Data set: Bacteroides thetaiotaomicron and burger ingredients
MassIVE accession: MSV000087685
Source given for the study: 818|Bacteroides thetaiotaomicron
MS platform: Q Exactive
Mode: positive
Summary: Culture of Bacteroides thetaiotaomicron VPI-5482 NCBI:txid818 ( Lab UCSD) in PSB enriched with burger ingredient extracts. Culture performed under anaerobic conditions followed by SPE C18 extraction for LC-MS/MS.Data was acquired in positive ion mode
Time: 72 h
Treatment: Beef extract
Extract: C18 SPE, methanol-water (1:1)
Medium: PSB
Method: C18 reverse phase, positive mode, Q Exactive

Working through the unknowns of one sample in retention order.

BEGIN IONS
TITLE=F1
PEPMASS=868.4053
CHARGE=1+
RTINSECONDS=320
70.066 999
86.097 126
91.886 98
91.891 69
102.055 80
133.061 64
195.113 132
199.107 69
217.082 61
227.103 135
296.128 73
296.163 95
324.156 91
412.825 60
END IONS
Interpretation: Tentative composition C37H58N9O15+. This scan alone may not settle the call. (p = 0.89).
Assigned peaks: 70.066 C4H8N+; 86.097 C5H12N+; 102.055 C4H8NO2+; 133.061 C4H9N2O3+; 195.113 C10H15N2O2+; 199.107 C9H15N2O3+; 217.082 C8H13N2O5+; 227.103 C10H15N2O4+; 296.128 C18H18NO3+

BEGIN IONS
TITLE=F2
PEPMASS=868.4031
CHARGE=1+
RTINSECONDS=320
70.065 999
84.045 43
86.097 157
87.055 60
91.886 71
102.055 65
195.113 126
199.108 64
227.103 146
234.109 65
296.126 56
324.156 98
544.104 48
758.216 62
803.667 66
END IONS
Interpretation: Ion C37H58N9O15+, likely [M+H]+ of C37H57N9O15; structure open. This scan alone may not settle the call. (p = 0.74).
Assigned peaks: 70.065 C4H8N+; 84.045 C4H6NO+; 86.097 C5H12N+; 87.055 C3H7N2O+; 102.055 C4H8NO2+; 195.113 C10H15N2O2+; 199.108 C9H15N2O3+; 227.103 C10H15N2O4+; 234.109 C8H16N3O5+; 296.126 C14H14N7O+

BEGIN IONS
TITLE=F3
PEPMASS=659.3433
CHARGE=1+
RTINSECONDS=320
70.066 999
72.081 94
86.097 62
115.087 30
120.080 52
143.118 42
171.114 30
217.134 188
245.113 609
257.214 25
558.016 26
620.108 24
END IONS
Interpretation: [M+H]+ of C32H46N6O9; probably CC(NC(=O)C(N)C(C)C)C(=O)N1CCCC1C(=O)NC(Cc1ccccc1)C(=O)N1CCCC1C(=O)NC(CCC(=O)O)C(=O)O or a near isomer. (p = 0.73).
Assigned peaks: 70.066 C4H8N+; 72.081 C4H10N+; 86.097 C5H12N+; 120.080 C8H10N+; 143.118 C7H15N2O+; 217.134 C13H17N2O+; 245.113 C10H17N2O5+
Chance of each structure for C32H46N6O9 [M+H]+: CC(NC(=O)C(N)C(C)C)C(=O)N1CCCC1C(=O)NC(Cc1ccccc1)C(=O)N1CCCC1C(=O)NC(CCC(=O)O)C(=O)O 0.73; none of these 0.27
